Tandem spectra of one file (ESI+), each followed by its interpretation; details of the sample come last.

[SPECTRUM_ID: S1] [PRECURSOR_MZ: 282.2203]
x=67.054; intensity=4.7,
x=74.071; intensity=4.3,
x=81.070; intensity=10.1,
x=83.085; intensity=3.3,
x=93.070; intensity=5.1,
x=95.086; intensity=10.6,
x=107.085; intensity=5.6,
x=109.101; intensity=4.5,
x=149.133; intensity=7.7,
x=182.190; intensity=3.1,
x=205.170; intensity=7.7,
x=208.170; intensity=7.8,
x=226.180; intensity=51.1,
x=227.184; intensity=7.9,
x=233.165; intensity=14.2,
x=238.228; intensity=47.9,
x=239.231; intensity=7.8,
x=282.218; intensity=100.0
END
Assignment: Best ion formula, uncertain: C15H28N3O2+. tR 20.7 min.
Fragment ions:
- 67.054 C5H7+
- 81.070 C6H9+
- 83.085 C6H11+
- 93.070 C7H9+
- 95.086 C7H11+
- 107.085 C8H11+
- 109.101 C8H13+
- 149.133 C11H17+
- 182.190 C12H24N+
- 205.170 C13H21N2+ (loss of C2H7NO2)
- 208.170 C13H22NO+ (loss of C2H6N2O)
- 226.180 C13H24NO2+ (loss of C2H4N2)
- 233.165 C14H21N2O+ (loss of CH7NO)
- 238.228 C14H28N3+ (loss of CO2)
- 282.218 precursor

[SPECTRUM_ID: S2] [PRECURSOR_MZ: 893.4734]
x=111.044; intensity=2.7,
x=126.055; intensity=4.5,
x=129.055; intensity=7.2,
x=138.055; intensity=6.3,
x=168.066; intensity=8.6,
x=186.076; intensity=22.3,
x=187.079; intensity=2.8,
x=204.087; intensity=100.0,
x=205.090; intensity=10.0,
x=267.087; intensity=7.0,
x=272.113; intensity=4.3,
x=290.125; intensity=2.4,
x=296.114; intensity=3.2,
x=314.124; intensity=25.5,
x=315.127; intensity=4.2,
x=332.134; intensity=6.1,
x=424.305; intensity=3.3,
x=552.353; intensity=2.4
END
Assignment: Tentatively Brasilicardin A, COC(CC1C(C)=CCC2C1(C)CCC1C(C)(C)C(O)C(OC3OC(C)C(OC(=O)c4cccc(O)c4)C(OC4OC(CO)C(O)C(O)C4NC(C)=O)C3O)CC12C)C(N)C(=O)O or a related isomer (C45H68N2O16, [M+H]+). Likely class: Steroids and steroid derivatives. tR 20.7 min.
Fragment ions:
- 126.055 C6H8NO2+
- 129.055 C6H9O3+
- 138.055 C7H8NO2+
- 168.066 C8H10NO3+
- 186.076 C8H12NO4+
- 204.087 C8H14NO5+
- 267.087 C13H15O6+
- 272.113 C12H18NO6+
- 314.124 C14H20NO7+
- 332.134 C14H22NO8+
Ranked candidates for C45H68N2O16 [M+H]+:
- Brasilicardin A, COC(CC1C(C)=CCC2C1(C)CCC1C(C)(C)C(O)C(OC3OC(C)C(OC(=O)c4cccc(O)c4)C(OC4OC(CO)C(O)C(O)C4NC(C)=O)C3O)CC12C)C(N)C(=O)O 0.25
- something else 0.75

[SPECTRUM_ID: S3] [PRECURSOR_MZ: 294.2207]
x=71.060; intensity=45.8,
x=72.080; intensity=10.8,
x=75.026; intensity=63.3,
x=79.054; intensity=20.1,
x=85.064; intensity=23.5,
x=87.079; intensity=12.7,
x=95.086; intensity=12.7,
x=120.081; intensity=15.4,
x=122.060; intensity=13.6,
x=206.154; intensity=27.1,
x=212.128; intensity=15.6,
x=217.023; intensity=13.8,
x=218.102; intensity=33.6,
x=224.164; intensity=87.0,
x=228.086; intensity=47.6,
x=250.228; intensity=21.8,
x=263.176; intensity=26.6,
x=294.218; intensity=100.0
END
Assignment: Precursor loses CH5N to 263.176, CO2 to 250.228. By mass alone: 120.081 C8H10N+, 95.086 C7H11+, 79.054 C6H7+, 72.080 C4H10N+, 71.060 C3H7N2+. tR 20.7 min.

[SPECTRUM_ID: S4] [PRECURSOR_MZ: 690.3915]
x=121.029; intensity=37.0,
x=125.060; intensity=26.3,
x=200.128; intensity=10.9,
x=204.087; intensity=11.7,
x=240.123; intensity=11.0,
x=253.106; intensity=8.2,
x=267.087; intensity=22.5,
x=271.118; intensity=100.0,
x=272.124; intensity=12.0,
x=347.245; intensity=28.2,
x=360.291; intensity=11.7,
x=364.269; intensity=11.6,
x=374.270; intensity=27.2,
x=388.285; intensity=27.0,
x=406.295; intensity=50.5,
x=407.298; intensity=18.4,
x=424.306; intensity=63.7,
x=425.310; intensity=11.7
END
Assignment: C37H56NO11+; most likely C37H55NO11 as [M+H]+. No structure assigned. tR 20.7 min.
Fragment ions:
- 121.029 C7H5O2+
- 125.060 C7H9O2+
- 200.128 C10H18NO3+
- 204.087 C8H14NO5+
- 240.123 C12H18NO4+
- 253.106 C13H17O5+
- 267.087 C13H15O6+
- 271.118 C13H19O6+
- 347.245 C18H35O6+
- 360.291 C23H38NO2+
- 364.269 C18H38NO6+
- 374.270 C23H36NO3+
- 388.285 C24H38NO3+
- 406.295 C24H40NO4+
- 424.306 C24H42NO5+

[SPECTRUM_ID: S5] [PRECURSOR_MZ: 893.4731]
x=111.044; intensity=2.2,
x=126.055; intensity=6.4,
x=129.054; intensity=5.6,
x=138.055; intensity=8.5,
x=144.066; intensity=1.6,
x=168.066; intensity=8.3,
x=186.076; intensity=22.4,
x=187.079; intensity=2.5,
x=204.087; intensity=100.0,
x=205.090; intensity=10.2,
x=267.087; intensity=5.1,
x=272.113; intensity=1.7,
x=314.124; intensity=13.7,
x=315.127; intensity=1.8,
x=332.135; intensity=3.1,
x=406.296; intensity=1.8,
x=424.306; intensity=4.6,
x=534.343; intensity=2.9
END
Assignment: Tentatively Brasilicardin A, COC(CC1C(C)=CCC2C1(C)CCC1C(C)(C)C(O)C(OC3OC(C)C(OC(=O)c4cccc(O)c4)C(OC4OC(CO)C(O)C(O)C4NC(C)=O)C3O)CC12C)C(N)C(=O)O or a related isomer (C45H68N2O16, [M+H]+). Likely class: Steroids and steroid derivatives. tR 20.7 min.
Fragment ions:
- 126.055 C6H8NO2+
- 129.054 C6H9O3+
- 138.055 C7H8NO2+
- 168.066 C8H10NO3+
- 186.076 C8H12NO4+
- 204.087 C8H14NO5+
- 267.087 C13H15O6+
- 314.124 C14H20NO7+
- 424.306 C24H42NO5+
Ranked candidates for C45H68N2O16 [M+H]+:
- Brasilicardin A, COC(CC1C(C)=CCC2C1(C)CCC1C(C)(C)C(O)C(OC3OC(C)C(OC(=O)c4cccc(O)c4)C(OC4OC(CO)C(O)C(O)C4NC(C)=O)C3O)CC12C)C(N)C(=O)O 0.25
- something else 0.75

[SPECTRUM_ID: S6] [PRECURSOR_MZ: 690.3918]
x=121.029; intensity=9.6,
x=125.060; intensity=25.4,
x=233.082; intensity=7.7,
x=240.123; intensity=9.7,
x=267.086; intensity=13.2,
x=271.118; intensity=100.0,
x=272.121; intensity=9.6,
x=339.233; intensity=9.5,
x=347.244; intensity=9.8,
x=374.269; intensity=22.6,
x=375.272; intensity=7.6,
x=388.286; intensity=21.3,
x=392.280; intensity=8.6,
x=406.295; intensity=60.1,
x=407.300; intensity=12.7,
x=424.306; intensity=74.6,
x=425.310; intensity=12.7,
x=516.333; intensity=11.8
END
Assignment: C37H56NO11+; most likely C37H55NO11 as [M+H]+. No structure assigned. tR 20.7 min.
Fragment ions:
- 121.029 C7H5O2+
- 125.060 C7H9O2+
- 233.082 C13H13O4+
- 240.123 C12H18NO4+
- 267.086 C13H15O6+
- 271.118 C13H19O6+
- 339.233 C23H31O2+
- 347.244 C18H35O6+
- 374.269 C23H36NO3+
- 388.286 C24H38NO3+
- 392.280 C23H38NO4+
- 406.295 C24H40NO4+
- 424.306 C24H42NO5+
- 516.333 C30H46NO6+

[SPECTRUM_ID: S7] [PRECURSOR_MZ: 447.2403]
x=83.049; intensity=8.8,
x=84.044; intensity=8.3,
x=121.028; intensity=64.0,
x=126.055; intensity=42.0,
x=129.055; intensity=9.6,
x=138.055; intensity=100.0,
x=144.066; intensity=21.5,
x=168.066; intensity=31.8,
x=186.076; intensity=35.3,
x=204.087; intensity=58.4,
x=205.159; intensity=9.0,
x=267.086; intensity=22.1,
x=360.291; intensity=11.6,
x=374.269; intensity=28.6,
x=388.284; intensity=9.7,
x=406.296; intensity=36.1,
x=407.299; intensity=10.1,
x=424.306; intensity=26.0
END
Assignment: By mass alone: 144.066 C6H10NO3+, 84.044 C4H6NO+. tR 20.7 min.

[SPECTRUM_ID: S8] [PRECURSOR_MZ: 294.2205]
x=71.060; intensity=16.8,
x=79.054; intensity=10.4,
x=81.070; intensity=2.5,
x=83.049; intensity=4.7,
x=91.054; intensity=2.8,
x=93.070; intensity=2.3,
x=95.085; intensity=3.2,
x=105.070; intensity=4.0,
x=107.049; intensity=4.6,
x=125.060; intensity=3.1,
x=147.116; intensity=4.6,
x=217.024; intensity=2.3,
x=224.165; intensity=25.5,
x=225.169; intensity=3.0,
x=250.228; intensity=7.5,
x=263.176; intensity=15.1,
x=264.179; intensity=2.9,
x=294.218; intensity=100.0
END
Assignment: Precursor loses CH5N to 263.176, CO2 to 250.228. By mass alone: 147.116 C11H15+, 105.070 C8H9+, 95.085 C7H11+, 93.070 C7H9+, 91.054 C7H7+, 81.070 C6H9+, 79.054 C6H7+, 71.060 C3H7N2+. Ranked ion formulas (unconfirmed): C16H28N3O2+ (score 0.29, explains 89%). tR 20.8 min.

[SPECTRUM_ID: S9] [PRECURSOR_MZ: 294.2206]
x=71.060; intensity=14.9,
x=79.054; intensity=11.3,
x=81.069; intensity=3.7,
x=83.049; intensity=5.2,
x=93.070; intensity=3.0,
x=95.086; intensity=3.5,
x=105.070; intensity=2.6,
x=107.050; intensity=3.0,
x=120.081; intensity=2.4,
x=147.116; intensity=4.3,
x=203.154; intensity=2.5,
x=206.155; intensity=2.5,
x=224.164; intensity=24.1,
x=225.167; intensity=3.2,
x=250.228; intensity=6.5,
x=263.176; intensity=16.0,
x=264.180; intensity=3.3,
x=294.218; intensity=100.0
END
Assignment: Precursor loses CH5N to 263.176, CO2 to 250.228, C3H9NO2 to 203.154. By mass alone: 147.116 C11H15+, 120.081 C8H10N+, 105.070 C8H9+, 95.086 C7H11+, 93.070 C7H9+, 81.069 C6H9+, 79.054 C6H7+, 71.060 C3H7N2+. Ranked ion formulas (unconfirmed): C16H28N3O2+ (score 0.30, explains 92%). tR 20.8 min.

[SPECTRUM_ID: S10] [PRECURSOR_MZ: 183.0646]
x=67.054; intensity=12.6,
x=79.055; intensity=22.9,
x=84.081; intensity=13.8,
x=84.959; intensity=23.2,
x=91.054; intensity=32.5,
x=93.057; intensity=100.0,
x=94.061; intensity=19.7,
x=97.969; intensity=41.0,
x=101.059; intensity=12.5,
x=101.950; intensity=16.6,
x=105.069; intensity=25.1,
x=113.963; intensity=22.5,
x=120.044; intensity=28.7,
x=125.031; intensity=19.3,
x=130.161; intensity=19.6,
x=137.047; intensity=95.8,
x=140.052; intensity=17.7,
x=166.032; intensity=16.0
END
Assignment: By mass alone: 105.069 C8H9+, 91.054 C7H7+, 79.055 C6H7+, 67.054 C5H7+. tR 20.8 min.

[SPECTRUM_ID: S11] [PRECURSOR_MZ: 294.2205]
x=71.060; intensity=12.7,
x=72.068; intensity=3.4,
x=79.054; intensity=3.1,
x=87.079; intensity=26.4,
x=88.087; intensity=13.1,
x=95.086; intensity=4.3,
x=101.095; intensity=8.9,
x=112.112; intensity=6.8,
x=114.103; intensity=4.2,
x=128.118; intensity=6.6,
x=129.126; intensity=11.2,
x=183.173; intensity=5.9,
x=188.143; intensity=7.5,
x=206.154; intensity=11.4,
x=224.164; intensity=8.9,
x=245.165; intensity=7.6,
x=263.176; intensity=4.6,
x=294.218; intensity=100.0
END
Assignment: Precursor loses CH5N to 263.176. By mass alone: 112.112 C7H14N+, 95.086 C7H11+, 88.087 C3H10N3+, 79.054 C6H7+, 71.060 C3H7N2+. Ranked ion formulas (unconfirmed): C16H28N3O2+ (score 0.39, explains 100%). tR 20.9 min.

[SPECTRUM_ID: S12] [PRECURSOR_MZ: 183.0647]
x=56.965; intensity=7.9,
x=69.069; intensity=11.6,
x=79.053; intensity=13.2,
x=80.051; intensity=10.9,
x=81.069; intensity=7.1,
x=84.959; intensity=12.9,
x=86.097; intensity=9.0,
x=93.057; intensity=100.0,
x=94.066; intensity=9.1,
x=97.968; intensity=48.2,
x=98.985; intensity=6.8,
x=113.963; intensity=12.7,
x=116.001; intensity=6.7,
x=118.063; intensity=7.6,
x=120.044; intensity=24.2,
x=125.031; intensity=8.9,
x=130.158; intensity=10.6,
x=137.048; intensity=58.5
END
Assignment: By mass alone: 69.069 C5H9+. tR 20.9 min.

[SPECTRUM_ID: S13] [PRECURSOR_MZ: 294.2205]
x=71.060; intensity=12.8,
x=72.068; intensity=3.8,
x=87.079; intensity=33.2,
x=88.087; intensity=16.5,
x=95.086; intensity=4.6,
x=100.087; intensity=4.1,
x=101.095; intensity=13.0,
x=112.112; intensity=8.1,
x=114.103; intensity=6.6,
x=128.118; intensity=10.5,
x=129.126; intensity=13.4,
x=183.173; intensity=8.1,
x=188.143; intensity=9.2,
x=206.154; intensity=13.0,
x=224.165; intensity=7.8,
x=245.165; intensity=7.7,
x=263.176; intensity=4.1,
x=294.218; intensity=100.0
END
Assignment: Precursor loses CH5N to 263.176. By mass alone: 112.112 C7H14N+, 95.086 C7H11+, 88.087 C3H10N3+, 71.060 C3H7N2+. Ranked ion formulas (unconfirmed): C16H28N3O2+ (score 0.34, explains 100%). tR 20.9 min.

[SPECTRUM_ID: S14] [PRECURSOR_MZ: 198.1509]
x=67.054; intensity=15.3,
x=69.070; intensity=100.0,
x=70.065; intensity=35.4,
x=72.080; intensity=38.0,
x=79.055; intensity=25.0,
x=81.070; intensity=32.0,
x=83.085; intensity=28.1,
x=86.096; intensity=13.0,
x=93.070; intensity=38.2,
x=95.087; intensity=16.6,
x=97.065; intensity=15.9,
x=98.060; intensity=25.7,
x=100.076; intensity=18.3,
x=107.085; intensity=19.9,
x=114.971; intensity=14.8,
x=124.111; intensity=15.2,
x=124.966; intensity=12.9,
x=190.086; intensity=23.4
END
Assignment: Best ion formula, uncertain: C11H20NO2+. tR 21.0 min.
Fragment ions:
- 67.054 C5H7+
- 69.070 C5H9+
- 70.065 C4H8N+
- 72.080 C4H10N+
- 79.055 C6H7+
- 81.070 C6H9+
- 83.085 C6H11+
- 86.096 C5H12N+
- 93.070 C7H9+
- 95.087 C7H11+
- 97.065 C6H9O+
- 98.060 C5H8NO+
- 100.076 C5H10NO+ (loss of C6H10O)
- 107.085 C8H11+ (loss of C3H9NO2)
- 124.111 C8H14N+ (loss of C3H6O2)

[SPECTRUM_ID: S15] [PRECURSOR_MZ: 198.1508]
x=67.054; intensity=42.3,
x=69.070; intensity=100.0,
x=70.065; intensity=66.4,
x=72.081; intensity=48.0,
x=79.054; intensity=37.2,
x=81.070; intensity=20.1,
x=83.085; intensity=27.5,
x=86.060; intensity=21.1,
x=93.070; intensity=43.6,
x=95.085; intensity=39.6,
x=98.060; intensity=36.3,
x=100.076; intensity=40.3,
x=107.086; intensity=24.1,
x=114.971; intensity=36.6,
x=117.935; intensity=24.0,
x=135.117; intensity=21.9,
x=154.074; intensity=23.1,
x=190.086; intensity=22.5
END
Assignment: Best ion formula, uncertain: C11H20NO2+. tR 21.0 min.
Fragment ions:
- 67.054 C5H7+
- 69.070 C5H9+
- 70.065 C4H8N+
- 72.081 C4H10N+
- 79.054 C6H7+
- 81.070 C6H9+
- 83.085 C6H11+
- 86.060 C4H8NO+
- 93.070 C7H9+
- 95.085 C7H11+
- 98.060 C5H8NO+
- 100.076 C5H10NO+ (loss of C6H10O)
- 107.086 C8H11+ (loss of C3H9NO2)
- 135.117 C10H15+ (loss of CH5NO2)

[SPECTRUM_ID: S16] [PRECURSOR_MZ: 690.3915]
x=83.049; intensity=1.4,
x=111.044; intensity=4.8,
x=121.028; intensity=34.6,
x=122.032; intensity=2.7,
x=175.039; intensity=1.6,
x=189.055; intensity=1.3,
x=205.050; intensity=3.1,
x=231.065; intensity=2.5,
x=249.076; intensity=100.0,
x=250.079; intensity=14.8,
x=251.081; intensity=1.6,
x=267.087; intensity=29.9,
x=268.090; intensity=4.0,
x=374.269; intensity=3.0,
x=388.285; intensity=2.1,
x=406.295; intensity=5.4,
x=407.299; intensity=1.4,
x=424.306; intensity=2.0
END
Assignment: Ranked ion formulas (unconfirmed): C37H56NO11+ (score 0.21, explains 94%). tR 21.2 min.

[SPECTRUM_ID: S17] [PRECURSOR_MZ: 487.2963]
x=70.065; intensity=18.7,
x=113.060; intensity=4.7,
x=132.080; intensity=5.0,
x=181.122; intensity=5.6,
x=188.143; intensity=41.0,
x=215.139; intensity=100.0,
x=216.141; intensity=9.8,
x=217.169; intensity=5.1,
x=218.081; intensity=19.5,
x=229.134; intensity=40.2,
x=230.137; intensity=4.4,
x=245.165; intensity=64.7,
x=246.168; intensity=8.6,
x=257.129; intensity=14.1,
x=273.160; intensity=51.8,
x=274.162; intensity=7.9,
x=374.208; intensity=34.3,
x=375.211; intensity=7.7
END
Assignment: C26H39N4O5+; most likely C26H38N4O5 as [M+H]+. No structure assigned. tR 21.2 min.
Fragment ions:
- 70.065 C4H8N+
- 113.060 C6H9O2+
- 132.080 C9H10N+
- 181.122 C11H17O2+
- 188.143 C13H18N+
- 215.139 C10H19N2O3+
- 217.169 C14H21N2+
- 218.081 C12H12NO3+
- 229.134 C14H17N2O+
- 245.165 C15H21N2O+
- 257.129 C15H17N2O2+
- 273.160 C16H21N2O2+
- 374.208 C20H28N3O4+

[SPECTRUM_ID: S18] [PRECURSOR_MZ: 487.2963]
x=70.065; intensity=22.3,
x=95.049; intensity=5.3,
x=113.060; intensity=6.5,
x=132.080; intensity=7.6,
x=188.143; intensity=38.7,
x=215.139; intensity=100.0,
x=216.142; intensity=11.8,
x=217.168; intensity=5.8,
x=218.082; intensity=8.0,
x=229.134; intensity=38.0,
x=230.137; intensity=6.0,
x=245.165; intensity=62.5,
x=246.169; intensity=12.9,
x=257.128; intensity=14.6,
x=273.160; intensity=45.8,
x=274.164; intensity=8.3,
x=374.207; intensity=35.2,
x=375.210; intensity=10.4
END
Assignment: C26H39N4O5+; most likely C26H38N4O5 as [M+H]+. No structure assigned. tR 21.2 min.
Fragment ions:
- 70.065 C4H8N+
- 95.049 C6H7O+
- 113.060 C6H9O2+
- 132.080 C9H10N+
- 188.143 C13H18N+
- 215.139 C10H19N2O3+
- 218.082 C12H12NO3+
- 229.134 C14H17N2O+
- 245.165 C15H21N2O+
- 257.128 C15H17N2O2+
- 273.160 C16H21N2O2+
- 374.207 C20H28N3O4+

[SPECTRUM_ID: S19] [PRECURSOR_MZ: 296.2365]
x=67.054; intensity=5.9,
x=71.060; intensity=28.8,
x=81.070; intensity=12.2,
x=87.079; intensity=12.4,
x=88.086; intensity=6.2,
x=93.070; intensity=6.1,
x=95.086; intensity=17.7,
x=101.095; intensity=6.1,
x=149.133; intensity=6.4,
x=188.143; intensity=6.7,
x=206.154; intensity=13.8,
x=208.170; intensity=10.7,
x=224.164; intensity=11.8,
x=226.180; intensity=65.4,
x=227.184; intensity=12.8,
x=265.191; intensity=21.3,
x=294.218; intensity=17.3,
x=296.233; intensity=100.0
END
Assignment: Precursor loses CH5N to 265.191. By mass alone: 149.133 C11H17+, 95.086 C7H11+, 93.070 C7H9+, 88.086 C3H10N3+, 81.070 C6H9+, 71.060 C3H7N2+, 67.054 C5H7+. Ranked ion formulas (unconfirmed): C16H30N3O2+ (score 0.19, explains 95%). tR 21.3 min.

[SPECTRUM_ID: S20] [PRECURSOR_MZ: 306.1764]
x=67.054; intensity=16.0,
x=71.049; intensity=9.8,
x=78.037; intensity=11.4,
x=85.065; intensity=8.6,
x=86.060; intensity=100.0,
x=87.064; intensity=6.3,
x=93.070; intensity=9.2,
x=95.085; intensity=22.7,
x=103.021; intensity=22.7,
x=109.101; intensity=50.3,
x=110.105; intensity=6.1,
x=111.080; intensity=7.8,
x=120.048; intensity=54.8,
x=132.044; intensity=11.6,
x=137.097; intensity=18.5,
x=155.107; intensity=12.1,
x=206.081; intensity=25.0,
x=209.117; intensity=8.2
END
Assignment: C14H28NO4S+; most likely C14H27NO4S as [M+H]+. No structure assigned. tR 21.3 min.
Fragment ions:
- 67.054 C5H7+
- 71.049 C4H7O+
- 78.037 C2H8NS+
- 85.065 C5H9O+
- 86.060 C4H8NO+
- 93.070 C7H9+
- 95.085 C7H11+
- 103.021 C4H7OS+
- 109.101 C8H13+
- 111.080 C7H11O+
- 120.048 C4H10NOS+
- 132.044 C8H6NO+
- 137.097 C9H13O+
- 155.107 C9H15O2+
- 209.117 C12H17O3+ (loss of C2H11NOS)

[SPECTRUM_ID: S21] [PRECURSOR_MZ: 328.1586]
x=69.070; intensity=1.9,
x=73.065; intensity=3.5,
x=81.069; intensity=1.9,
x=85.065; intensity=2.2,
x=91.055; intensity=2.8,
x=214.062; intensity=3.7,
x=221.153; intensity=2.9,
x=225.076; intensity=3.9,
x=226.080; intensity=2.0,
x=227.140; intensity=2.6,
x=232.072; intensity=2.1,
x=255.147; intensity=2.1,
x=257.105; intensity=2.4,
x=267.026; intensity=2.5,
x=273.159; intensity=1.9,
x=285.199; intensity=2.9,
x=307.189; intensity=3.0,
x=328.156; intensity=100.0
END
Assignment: Best ion formula, uncertain: C14H27NNaO4S+. Another ion of the same compound would help confirm this. tR 21.3 min.

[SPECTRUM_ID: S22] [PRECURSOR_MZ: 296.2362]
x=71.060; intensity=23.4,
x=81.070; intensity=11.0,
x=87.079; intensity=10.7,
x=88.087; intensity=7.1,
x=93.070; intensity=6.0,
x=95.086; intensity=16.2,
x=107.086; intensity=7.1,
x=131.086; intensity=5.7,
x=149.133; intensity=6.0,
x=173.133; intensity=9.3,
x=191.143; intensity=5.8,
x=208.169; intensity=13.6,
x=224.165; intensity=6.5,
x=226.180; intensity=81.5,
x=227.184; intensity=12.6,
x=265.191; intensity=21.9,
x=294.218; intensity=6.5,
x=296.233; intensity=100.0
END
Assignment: Precursor loses CH5N to 265.191. By mass alone: 173.133 C13H17+, 149.133 C11H17+, 131.086 C10H11+, 107.086 C8H11+, 95.086 C7H11+, 93.070 C7H9+, 88.087 C3H10N3+, 81.070 C6H9+, 71.060 C3H7N2+. Ranked ion formulas (unconfirmed): C16H30N3O2+ (score 0.20, explains 92%). tR 21.3 min.

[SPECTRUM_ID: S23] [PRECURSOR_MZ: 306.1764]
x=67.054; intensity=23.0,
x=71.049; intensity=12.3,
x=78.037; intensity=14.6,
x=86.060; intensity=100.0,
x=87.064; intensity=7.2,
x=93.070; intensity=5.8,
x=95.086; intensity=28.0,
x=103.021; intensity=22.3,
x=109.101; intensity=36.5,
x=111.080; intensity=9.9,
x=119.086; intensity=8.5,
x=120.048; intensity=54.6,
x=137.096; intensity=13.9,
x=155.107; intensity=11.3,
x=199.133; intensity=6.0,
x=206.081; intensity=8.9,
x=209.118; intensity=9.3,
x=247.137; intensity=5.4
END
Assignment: C14H28NO4S+; most likely C14H27NO4S as [M+H]+. No structure assigned. tR 21.3 min.
Fragment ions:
- 67.054 C5H7+
- 71.049 C4H7O+
- 78.037 C2H8NS+
- 86.060 C4H8NO+
- 93.070 C7H9+
- 95.086 C7H11+
- 103.021 C4H7OS+
- 109.101 C8H13+
- 111.080 C7H11O+
- 119.086 C9H11+
- 120.048 C4H10NOS+
- 137.096 C9H13O+
- 155.107 C9H15O2+
- 199.133 C11H19O3+
- 209.118 C12H17O3+ (loss of C2H11NOS)
- 247.137 C12H23O3S+ (loss of C2H5NO)

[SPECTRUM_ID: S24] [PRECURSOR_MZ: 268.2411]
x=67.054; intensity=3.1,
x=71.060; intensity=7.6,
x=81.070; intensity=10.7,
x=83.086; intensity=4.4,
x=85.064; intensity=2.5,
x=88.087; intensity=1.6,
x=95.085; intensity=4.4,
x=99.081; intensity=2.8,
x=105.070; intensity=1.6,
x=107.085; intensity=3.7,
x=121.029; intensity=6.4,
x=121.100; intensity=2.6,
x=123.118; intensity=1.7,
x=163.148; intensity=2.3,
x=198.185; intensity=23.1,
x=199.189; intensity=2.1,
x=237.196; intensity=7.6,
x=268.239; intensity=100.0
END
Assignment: Precursor loses CH5N to 237.196. By mass alone: 99.081 C6H11O+, 67.054 C5H7+. Ranked ion formulas (unconfirmed): C15H30N3O+ (score 0.26, explains 80%). tR 21.3 min.

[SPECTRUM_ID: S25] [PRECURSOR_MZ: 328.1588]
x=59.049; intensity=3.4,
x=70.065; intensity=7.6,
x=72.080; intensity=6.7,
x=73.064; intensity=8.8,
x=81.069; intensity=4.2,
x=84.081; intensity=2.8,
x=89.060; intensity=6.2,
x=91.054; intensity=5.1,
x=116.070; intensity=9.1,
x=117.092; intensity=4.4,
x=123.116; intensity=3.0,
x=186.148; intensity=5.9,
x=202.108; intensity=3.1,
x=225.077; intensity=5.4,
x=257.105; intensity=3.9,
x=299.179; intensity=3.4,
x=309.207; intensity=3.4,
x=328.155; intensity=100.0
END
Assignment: Best ion formula, uncertain: C14H27NNaO4S+. Another ion of the same compound would help confirm this. tR 21.4 min.
Fragment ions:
- 59.049 C3H7O+
- 70.065 C4H8N+
- 72.080 C4H10N+
- 73.064 C4H9O+
- 81.069 C6H9+
- 84.081 C5H10N+
- 91.054 C7H7+
- 116.070 C5H10NO2+
- 117.092 C6H13O2+
- 123.116 C9H15+
- 186.148 C10H20NO2+
- 202.108 C9H16NO4+
- 328.155 precursor

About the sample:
Sample origin: Nocardia
Acquired on: maXis
Preparation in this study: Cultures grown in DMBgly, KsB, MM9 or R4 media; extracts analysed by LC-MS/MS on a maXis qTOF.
Medium: MM9
Strain: IFM0406
Data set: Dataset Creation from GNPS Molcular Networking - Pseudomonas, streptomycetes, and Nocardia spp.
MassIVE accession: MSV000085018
